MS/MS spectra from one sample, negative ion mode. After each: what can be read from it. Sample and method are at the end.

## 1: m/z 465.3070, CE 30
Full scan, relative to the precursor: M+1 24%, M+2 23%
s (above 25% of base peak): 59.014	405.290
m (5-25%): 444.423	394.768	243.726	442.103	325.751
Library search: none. Formula candidates: C23H45O9-, score 0.10. RT 21.2 min.

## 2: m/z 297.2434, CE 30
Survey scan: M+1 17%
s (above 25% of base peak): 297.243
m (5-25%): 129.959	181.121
Ion formula C18H33O3-; adduct and structure open. This scan alone may not settle the call. RT 21.2 min.

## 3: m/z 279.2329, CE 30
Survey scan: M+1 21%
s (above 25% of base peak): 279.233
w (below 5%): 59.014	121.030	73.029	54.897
A weak lead: FA 18:2, C18H32O2, [M-H]-. RT 21.2 min.
Peak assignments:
- 59.014: C2H3O2-
- 73.029: C3H5O2-
- 279.233: C18H31O2- (precursor)

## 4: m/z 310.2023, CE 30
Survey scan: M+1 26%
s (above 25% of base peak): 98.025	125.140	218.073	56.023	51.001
Ion formula C17H28NO4-; adduct and structure open. This scan alone may not settle the call. Some main peaks are unassigned, so the spectrum may be mixed. RT 21.2 min.

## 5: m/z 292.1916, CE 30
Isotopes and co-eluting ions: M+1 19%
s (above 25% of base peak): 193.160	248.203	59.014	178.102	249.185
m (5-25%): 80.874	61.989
Ion formula C17H26NO3-; adduct and structure open. This scan alone may not settle the call. RT 21.2 min.
Peak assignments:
- 59.014: C2H3O2-
- 193.160: C13H21O-
- 249.185: C16H25O2-

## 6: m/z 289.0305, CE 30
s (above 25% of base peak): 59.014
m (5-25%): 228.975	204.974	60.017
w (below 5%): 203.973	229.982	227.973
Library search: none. Formula: undetermined. The spectrum may be mixed. RT 21.2 min.

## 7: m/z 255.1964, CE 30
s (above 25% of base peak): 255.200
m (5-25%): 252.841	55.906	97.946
Tentative composition C15H27O3-. This scan alone may not settle the call. The spectrum may be mixed. RT 21.2 min.

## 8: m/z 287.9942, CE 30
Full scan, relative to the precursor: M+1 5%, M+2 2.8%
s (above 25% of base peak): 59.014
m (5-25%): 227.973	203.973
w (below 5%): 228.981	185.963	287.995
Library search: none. Formula candidates: C8H8N3O5P2-, score 0.73; C6H11NO8PS-, score 0.17. Top candidate: [M-H]- of C8H9N3O5P2. Under C8H8N3O5P2-: peaks explained: 227.973 C6H4N3O3P2-, 203.973 C4H4N3O3P2-, 59.014 C2H3O2-. Mass differences fit C2H4O2 to 227.973. RT 21.2 min.

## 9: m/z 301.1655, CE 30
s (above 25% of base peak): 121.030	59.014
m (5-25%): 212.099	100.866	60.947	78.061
Ion formula C15H25O6-; adduct and structure open. This scan alone may not settle the call. The spectrum may be mixed. RT 21.2 min.
Peak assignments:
- 59.014: C2H3O2-
- 121.030: C7H5O2-

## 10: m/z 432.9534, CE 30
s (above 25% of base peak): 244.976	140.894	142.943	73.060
Likely inorganic or metal-containing ion. The spectrum may be mixed. RT 21.2 min.

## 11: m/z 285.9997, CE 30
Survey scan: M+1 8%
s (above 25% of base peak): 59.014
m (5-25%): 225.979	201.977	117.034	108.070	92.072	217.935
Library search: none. Formula candidates: C6H10ClN3O6P-, score 0.19; C7H10Cl2N3O5-, score 0.10. Mass differences fit C2H4O2 to 225.979. RT 21.3 min.

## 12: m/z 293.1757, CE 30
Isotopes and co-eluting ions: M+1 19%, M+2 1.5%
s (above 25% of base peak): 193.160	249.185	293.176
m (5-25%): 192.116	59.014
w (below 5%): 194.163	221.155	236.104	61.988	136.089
Likely formula C17H26O4 ([M-H]-, ion C17H25O4-). RT 21.3 min.
Peak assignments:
- 59.014: C2H3O2-
- 192.116: C12H16O2-•
- 193.160: C13H21O-
- 293.176: C17H25O4- (precursor)

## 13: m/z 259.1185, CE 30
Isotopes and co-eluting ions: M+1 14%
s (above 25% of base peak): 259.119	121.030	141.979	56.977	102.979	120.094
Ion formula C12H19O6-; adduct and structure open. This scan alone may not settle the call. RT 21.3 min.

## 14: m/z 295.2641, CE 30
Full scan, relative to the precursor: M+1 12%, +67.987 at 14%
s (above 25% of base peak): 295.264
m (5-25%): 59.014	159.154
Tentative composition C19H35O2-. This scan alone may not settle the call. RT 21.3 min.
Peak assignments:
- 59.014: C2H3O2-
- 295.264: C19H35O2- (precursor)

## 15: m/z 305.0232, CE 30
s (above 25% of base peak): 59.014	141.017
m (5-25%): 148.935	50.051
Reads as salt cluster ion (C8H12O8Na3-). This scan alone may not settle the call. The spectrum may be mixed. RT 21.3 min.

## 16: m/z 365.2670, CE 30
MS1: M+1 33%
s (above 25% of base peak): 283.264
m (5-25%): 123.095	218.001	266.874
Tentative composition C20H38NaO4-. This ion alone may not settle the call. RT 21.3 min.
Peak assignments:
- 283.264: C18H35O2-

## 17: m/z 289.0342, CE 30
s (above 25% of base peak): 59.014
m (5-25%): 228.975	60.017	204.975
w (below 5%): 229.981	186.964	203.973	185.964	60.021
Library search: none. Formula candidates: C9H10ClN4O5-, score 0.37. The spectrum may be mixed. RT 21.3 min.

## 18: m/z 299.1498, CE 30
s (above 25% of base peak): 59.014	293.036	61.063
Tentative composition C15H23O6-. The spectrum may be mixed. RT 21.3 min.
Peak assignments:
- 59.014: C2H3O2-

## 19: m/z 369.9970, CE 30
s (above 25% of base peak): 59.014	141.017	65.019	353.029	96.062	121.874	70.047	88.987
Tentative composition C13H6F6NO3S-. RT 21.3 min.
Peak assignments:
- 59.014: C2H3O2-
- 141.017: C4H4F3O2-
Possible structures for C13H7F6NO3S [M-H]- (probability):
- Batabulin, COc1ccc(NS(=O)(=O)c2c(F)c(F)c(F)c(F)c2F)cc1F 0.29
- other 0.71

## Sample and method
Sample origin: Caenorhabditis elegans
MS platform: Thermo Orbitrap ID-X Tribrid
Run details: material: whole worms (day 1 adults); method: negative mode lipidomics, C18; medium: NGM plates with OP50, 51 mM NaCl; genotype: wild type; time: day 1 adult; chromatography: Reversed phase; Thermo Accucore Vanquish C18+ UHPLC (100 x 2.1mm, 1.5um)
Study: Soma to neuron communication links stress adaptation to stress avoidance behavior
